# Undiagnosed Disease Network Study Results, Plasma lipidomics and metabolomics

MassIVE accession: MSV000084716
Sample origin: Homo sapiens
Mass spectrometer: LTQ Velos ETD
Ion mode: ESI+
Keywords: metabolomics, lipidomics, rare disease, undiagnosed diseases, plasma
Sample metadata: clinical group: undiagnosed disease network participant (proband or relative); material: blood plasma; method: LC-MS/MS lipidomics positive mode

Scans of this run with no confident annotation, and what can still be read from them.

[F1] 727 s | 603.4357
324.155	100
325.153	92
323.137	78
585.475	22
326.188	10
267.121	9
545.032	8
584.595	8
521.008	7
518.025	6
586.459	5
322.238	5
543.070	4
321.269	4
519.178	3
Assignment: Candidate ion formulas, none certain: C35H59N2O6+ (score 0.16, explains 53%). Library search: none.

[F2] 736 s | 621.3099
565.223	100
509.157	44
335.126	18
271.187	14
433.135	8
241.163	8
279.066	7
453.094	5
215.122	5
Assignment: The ion is C33H51O7P2+. This scan alone may not settle the call. Much of the strong signal is not assigned to this ion.

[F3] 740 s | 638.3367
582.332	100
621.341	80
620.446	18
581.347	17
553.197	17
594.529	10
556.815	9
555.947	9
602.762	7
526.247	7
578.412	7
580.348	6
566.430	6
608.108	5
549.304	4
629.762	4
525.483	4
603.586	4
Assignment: Tentative composition C33H54NO7P2+. This ion alone may not settle the call. Much of the strong signal is not assigned to this ion.

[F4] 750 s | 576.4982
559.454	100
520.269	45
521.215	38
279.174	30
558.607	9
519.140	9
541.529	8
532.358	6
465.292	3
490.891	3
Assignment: Tentative composition C36H66NO4+. This scan alone may not settle the call.

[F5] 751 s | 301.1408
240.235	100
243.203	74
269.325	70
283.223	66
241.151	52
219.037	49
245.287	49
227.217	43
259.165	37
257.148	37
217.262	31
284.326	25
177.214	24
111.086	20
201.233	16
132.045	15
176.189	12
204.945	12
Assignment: Tentative composition C16H22NaO4+. This scan alone may not settle the call. Much of the strong signal is not assigned to this ion.

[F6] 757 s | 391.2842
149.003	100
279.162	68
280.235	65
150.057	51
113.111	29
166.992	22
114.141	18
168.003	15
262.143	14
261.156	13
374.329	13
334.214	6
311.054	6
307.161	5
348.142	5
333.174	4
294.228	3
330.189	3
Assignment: Tentative composition C24H39O4+. This scan alone may not settle the call. Much of the strong signal is not assigned to this ion.

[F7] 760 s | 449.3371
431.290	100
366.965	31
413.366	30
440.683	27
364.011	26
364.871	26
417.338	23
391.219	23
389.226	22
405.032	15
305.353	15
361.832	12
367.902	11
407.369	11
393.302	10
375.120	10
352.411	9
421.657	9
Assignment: Tentative composition C26H45N2O4+. This scan alone may not settle the call. Much of the strong signal is not assigned to this ion.

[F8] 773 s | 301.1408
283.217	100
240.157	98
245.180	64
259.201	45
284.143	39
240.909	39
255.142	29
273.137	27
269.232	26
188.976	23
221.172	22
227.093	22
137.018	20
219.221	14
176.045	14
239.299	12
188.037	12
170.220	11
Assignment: The ion is C16H22NaO4+. This ion alone may not settle the call. Much of the strong signal is not assigned to this ion.
